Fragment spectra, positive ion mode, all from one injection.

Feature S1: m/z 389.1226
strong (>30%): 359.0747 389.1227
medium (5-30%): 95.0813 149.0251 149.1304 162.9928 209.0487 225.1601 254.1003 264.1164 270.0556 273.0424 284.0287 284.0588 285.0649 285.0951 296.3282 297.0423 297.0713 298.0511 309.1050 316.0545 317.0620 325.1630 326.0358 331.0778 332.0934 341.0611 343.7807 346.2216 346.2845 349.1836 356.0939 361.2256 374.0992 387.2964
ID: Tentative composition C20H21O8+. RT = 9.1 min

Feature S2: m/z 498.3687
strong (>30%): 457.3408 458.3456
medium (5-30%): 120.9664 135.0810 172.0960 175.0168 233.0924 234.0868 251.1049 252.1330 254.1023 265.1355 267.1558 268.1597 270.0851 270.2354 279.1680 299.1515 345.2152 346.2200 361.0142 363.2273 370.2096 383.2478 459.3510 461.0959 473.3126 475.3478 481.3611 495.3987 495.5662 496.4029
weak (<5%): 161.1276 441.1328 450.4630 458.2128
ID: Tentative composition C26H54NNaO4P+. This ion alone may not settle the call. RT = 9.3 min.
Assigned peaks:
m/z 457.3408 C24H51NaO4P+
m/z 370.2096 C17H34NNaO4P+
m/z 345.2152 C16H35NaO4P+
m/z 234.0868 C7H18NNaO4P+
m/z 135.0810 C9H11O+

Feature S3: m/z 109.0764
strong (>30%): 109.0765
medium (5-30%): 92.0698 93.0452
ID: Tentative composition C6H9N2+. Possibly formed in the source. RT = 9.5 min

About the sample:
Organism: Homo sapiens
Acquired on: maXis
Study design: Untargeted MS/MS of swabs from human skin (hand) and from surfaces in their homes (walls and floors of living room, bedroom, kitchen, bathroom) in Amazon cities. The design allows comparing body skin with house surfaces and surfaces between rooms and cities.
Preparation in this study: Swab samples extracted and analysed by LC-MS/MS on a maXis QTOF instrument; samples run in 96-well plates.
Run details: material: skin of right hand
Data set: Amazon skin and environmental samples
